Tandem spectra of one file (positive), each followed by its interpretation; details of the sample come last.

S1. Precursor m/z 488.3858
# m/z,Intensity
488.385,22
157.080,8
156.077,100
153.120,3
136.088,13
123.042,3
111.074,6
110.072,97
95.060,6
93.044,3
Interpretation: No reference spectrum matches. Ranked ion formulas (unconfirmed): C29H50N3O3+ (76% of fragment height). By mass alone: 156.077 C6H10N3O2+, 110.072 C5H8N3+, 95.060 C5H7N2+. Commonly read as 110.072 (histidine immonium), though other structures fit. It comes off at 7.6 min.

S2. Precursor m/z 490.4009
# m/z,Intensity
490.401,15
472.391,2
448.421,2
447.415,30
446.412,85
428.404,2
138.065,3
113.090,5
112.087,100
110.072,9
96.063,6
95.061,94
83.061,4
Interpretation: [M+H]+ of C29H51N3O3; probably His-C23:1, CCCCCCCCC=CCCCCCCCCCCCCC(=O)NC(Cc1ncc[nH]1)C(=O)O or a near isomer. Likely class: Carboxylic acids and derivatives. Estimated probability 0.76. It comes off at 7.6 min.
Candidates for C29H51N3O3 [M+H]+, with the chance of each: 0.76 His-C23:1, CCCCCCCCC=CCCCCCCCCCCCCC(=O)NC(Cc1ncc[nH]1)C(=O)O; 0.24 other
Annotated peaks: m/z 95.061 C5H7N2+; m/z 110.072 C5H8N3+; m/z 112.087 C5H10N3+; m/z 446.412 C28H52N3O+ (CO2 lost); m/z 490.401 C29H52N3O3+ precursor

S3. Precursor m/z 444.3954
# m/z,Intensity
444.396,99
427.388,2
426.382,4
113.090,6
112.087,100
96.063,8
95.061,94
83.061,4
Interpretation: Ion C28H50N3O+, likely [M+H]+ of C28H49N3O; structure open. Estimated probability 0.82. It comes off at 7.7 min.
Candidates for C28H49N3O [M+H]+, with the chance of each: 0.11 CCCCCC=CCC=CCCCCCCCCCCCCC(=O)NCCc1ncc[nH]1 (in silico); 0.89 other
Annotated peaks: m/z 95.061 C5H7N2+; m/z 112.087 C5H10N3+; m/z 444.396 C28H50N3O+ precursor

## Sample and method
Instrument: maXis
Sample: method: LC-MS/MS positive mode, maXis Q-ToF; material: synthetic N-acyl amide mixture from C23:1 fatty acid; run type: standard
Project: Synthetic mixtures of acyl amides
MassIVE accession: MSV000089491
